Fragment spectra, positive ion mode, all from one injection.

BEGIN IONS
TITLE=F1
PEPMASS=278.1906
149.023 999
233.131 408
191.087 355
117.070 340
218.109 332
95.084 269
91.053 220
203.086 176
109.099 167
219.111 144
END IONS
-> Ion formula C20H24N+; adduct and structure open. It comes off at 7.7 min.

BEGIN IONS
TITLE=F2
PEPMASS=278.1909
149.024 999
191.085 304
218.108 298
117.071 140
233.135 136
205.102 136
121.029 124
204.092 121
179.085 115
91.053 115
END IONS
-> Ion formula C20H24N+; adduct and structure open. It comes off at 7.1 min.
Peaks: 205.102: C16H13+ (C4H11N lost); 191.085: C15H11+ (C5H13N lost); 179.085: C14H11+ (C6H13N lost); 117.071: C9H9+ (C11H15N lost); 91.053: C7H7+ (C13H17N lost)

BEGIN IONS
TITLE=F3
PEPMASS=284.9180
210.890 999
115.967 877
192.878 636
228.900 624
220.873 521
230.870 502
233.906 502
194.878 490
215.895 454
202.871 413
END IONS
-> Reads as inorganic or metal-containing ion. This scan alone may not settle the call. It comes off at 13.7 min.

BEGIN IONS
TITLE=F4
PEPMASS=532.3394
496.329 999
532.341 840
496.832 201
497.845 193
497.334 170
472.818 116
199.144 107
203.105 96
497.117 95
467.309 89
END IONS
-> Tentative formulas, best first: C27H51NO7P+ (score 0.18, explains 49%). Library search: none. It comes off at 7.5 min.

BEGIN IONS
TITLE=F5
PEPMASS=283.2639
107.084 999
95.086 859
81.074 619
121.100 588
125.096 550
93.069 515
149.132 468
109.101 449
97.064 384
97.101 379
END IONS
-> C18H35O2+; most likely C18H34O2 as [M+H]+. No structure assigned. It comes off at 7.2 min.

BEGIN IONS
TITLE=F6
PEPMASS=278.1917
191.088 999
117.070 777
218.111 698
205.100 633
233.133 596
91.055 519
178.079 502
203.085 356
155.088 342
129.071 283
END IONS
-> Tentative composition C20H24N+. This scan alone may not settle the call. It comes off at 13.9 min.

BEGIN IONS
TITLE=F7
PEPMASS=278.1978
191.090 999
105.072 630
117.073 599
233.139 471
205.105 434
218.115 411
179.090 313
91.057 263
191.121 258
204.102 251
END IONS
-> Precursor loses C2H7N to 233.139. Formula: undetermined. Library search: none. It comes off at 13.4 min.

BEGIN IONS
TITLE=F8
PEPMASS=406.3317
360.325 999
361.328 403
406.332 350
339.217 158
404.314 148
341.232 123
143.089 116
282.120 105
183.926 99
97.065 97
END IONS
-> Tentative composition C25H44NO3+. It comes off at 8.5 min.

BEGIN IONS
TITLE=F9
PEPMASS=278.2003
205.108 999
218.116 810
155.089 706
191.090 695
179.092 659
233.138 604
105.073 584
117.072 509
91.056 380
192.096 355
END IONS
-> Formula: undetermined. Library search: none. It comes off at 12.3 min.

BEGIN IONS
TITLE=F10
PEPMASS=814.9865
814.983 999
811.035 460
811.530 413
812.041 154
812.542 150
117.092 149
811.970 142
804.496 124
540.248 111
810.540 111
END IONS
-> By mass alone: 117.092 C6H13O2+. Formula: undetermined. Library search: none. It comes off at 8.0 min.

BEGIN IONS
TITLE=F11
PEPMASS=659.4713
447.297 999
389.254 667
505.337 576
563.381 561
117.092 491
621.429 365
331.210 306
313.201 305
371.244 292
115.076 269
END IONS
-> By mass alone: 117.092 C6H13O2+, 115.076 C6H11O2+. Formula: undetermined. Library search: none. It comes off at 8.7 min.

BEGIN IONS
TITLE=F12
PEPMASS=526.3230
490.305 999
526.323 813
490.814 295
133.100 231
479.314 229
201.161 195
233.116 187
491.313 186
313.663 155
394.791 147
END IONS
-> Precursor loses 2 H2O to 490.305. Formula: undetermined. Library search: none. It comes off at 6.4 min.

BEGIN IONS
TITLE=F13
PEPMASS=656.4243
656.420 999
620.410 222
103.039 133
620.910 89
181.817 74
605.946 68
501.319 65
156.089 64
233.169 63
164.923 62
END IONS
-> By mass alone: 103.039 C4H7O3+. Formula: undetermined. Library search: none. It comes off at 7.8 min.

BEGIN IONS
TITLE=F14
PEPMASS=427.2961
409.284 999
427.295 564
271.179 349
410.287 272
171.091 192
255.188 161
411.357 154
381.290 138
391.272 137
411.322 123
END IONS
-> Tentative composition C26H39N2O3+. It comes off at 6.4 min.
Peaks: 427.295: C26H39N2O3+ precursor; 409.284: C26H37N2O2+ (H2O lost); 391.272: C26H35N2O+ (2 H2O lost); 381.290: C25H37N2O+ (CH2O2 lost); 271.179: C17H23N2O+ (C9H16O2 lost); 171.091: C11H11N2+

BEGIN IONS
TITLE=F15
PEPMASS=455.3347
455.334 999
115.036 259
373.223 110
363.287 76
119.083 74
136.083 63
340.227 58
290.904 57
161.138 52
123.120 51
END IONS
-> By mass alone: 161.138 C6H17N4O+. Formula: undetermined. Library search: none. It comes off at 7.3 min.

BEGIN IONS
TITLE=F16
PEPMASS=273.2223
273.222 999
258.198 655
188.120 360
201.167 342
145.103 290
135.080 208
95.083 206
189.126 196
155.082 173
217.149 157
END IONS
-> Tentative composition C19H29O+. It comes off at 8.0 min.

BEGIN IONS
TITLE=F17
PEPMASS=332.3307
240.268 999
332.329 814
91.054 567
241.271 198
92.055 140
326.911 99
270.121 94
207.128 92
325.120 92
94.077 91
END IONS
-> Tentatively Benzyl-dimethyl-tetradecylammonium, CCCCCCCCCCCCCC[N+](C)(C)Cc1ccccc1 or a related isomer (C23H42N, [M]+). Likely class: Benzene and substituted derivatives. It comes off at 6.9 min.
Peaks: 332.329: C23H42N+ precursor; 240.268: C16H34N+ (C7H8 lost); 91.054: C7H7+
Ranked candidates: Benzyl-dimethyl-tetradecylammonium, CCCCCCCCCCCCCC[N+](C)(C)Cc1ccccc1 as [M]+: 56%; N-benzylhexadecan-1-amine, CCCCCCCCCCCCCCCCNCc1ccccc1 as [M+H]+: 4%; Piptamine(antibiotic), CCCCCCCCCCCCCCCN(C)Cc1ccccc1 as [M+H]+: 4%; not listed: 36%

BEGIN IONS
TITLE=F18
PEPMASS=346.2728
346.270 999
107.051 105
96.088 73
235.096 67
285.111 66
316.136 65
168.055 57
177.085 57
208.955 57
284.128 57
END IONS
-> Tentative composition C20H37NNaO2+. This scan alone may not settle the call. It comes off at 7.2 min.

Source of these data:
Species: Mus musculus
Mass spectrometer: maXis
Sample: time: day of treatment: d4; treatment stage: Treatment; material: feces; method: C18 reverse phase, positive ESI LC-MS/MS; treatment: pHMO in drinking water
Keywords: Metabolomics
Repository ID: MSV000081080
